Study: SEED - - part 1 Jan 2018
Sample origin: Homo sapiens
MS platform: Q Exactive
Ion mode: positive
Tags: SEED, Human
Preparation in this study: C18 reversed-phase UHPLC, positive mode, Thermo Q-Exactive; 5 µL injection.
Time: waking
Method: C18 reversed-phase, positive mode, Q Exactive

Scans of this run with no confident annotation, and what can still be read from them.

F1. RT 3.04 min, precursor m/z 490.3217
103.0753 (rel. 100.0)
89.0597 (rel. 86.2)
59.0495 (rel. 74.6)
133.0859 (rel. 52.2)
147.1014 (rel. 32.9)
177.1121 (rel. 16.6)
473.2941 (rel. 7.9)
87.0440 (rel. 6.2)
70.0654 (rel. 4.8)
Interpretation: [M+NH4]+ of C21H44O11, probably COCCOCCOCCOCCOCCOCCOCCOCCOCCOCCO. Likely class: Organooxygen compounds.
Peak formulas, by exact mass: 59.0495: C3H7O+ | 87.0440: C4H7O2+ | 89.0597: C4H9O2+ | 103.0753: C5H11O2+ from *CCOCCOC | 133.0859: C6H13O3+ | 147.1014: C7H15O3+ from *CCOCCOCCOC | 177.1121: C8H17O4+ | 473.2941: C21H45O11+ loss of NH3
Possible structures for C21H44O11 [M+NH4]+ (probability): COCCOCCOCCOCCOCCOCCOCCOCCOCCOCCO 73% | other 27%

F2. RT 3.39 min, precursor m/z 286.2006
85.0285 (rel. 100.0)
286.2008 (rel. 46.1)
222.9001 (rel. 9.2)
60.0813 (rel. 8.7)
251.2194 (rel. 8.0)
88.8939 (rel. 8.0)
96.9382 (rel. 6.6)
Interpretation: Best ion formula, uncertain: C15H28NO4+. Likely class: Fatty Acyls.
Peak formulas, by exact mass: 60.0813: C3H10N+ | 85.0285: C4H5O2+ | 286.2008: precursor

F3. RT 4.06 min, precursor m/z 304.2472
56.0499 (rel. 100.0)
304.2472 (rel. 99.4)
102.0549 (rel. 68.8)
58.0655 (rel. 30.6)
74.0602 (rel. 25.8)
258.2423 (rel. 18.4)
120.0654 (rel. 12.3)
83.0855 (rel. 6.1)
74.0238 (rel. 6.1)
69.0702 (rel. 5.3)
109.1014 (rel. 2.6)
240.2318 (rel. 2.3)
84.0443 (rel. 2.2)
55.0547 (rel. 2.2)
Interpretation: C16H34NO4+; most likely C16H33NO4 as [M+H]+. No structure assigned.
Peak formulas, by exact mass: 56.0499: C3H6N+ | 58.0655: C3H8N+ | 69.0702: C5H9+ | 74.0238: C2H4NO2+ | 74.0602: C3H8NO+ | 83.0855: C6H11+ | 102.0549: C4H8NO2+ | 120.0654: C4H10NO3+ | 258.2423: C15H32NO2+ loss of CH2O2 | 304.2472: precursor

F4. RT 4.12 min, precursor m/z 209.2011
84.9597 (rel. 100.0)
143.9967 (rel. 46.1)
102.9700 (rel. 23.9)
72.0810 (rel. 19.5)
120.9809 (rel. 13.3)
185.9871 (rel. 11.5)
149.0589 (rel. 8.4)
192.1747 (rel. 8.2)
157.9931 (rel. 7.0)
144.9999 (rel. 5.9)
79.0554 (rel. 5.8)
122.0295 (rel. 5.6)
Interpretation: Ion formula C13H25N2+; adduct and structure open. This scan alone may not settle the call. Some main peaks are unassigned, so the spectrum may be mixed.

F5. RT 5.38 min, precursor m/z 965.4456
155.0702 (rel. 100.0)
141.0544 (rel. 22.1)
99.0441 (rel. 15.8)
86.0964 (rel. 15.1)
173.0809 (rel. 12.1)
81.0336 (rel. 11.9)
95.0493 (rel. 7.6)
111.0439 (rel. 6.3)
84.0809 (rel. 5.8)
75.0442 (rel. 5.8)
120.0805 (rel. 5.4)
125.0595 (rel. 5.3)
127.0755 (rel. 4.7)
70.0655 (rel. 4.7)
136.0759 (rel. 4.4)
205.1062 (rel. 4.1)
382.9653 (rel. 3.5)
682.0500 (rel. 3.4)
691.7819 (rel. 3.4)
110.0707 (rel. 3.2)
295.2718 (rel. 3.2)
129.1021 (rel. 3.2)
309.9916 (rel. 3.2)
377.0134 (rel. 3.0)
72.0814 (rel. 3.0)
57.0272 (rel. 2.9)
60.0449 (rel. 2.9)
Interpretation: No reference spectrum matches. No confident formula. Fragments with one fitting formula: 173.0809 C8H13O4+, 155.0702 C8H11O3+, 141.0544 C7H9O3+, 125.0595 C7H9O2+, 120.0805 C8H10N+, 111.0439 C6H7O2+, 99.0441 C5H7O2+, 95.0493 C6H7O+, 86.0964 C5H12N+, 84.0809 C5H10N+, 81.0336 C5H5O+, 75.0442 C3H7O2+. Commonly read as 86.0964 (leucine or isoleucine immonium), though other structures fit.

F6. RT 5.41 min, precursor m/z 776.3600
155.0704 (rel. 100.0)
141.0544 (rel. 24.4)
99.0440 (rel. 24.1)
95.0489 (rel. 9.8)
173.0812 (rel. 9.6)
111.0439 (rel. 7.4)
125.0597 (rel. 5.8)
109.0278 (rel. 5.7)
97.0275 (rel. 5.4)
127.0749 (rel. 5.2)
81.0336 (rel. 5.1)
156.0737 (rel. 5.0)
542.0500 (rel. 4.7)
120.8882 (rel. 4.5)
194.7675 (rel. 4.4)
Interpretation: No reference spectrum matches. No confident formula. Fragments with one fitting formula: 155.0704 C8H11O3+, 141.0544 C7H9O3+, 127.0749 C7H11O2+, 125.0597 C7H9O2+, 111.0439 C6H7O2+, 99.0440 C5H7O2+, 95.0489 C6H7O+, 81.0336 C5H5O+.

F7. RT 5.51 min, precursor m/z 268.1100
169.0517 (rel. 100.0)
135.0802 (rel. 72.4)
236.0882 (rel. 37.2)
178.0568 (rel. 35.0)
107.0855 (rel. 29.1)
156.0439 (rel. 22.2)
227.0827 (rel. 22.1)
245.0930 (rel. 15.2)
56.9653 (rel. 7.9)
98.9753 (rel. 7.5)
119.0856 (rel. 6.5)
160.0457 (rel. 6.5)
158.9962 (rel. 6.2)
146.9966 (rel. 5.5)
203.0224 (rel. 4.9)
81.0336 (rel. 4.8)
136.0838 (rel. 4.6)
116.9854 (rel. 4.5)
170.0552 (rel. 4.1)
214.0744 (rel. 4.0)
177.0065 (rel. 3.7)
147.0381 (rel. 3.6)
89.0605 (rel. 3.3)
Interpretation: Probably not a sample metabolite as such: calcium adduct ion, CaC11H20N2O3+.

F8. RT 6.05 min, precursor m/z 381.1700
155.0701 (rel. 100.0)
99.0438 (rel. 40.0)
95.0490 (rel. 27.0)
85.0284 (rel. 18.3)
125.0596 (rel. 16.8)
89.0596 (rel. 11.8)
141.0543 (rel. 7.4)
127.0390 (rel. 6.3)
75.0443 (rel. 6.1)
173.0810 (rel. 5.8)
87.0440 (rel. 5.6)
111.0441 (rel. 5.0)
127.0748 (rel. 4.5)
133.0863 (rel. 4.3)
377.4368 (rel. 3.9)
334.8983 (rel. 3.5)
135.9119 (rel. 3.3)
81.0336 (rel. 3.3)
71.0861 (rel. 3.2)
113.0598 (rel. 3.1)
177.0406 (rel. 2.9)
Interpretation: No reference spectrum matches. Ranked ion formulas (unconfirmed): C23H25O5+, score 0.38. Fragments with one fitting formula: 173.0810 C8H13O4+, 155.0701 C8H11O3+, 141.0543 C7H9O3+, 127.0390 C6H7O3+, 125.0596 C7H9O2+, 99.0438 C5H7O2+, 95.0490 C6H7O+, 89.0596 C4H9O2+, 87.0440 C4H7O2+, 85.0284 C4H5O2+, 75.0443 C3H7O2+.
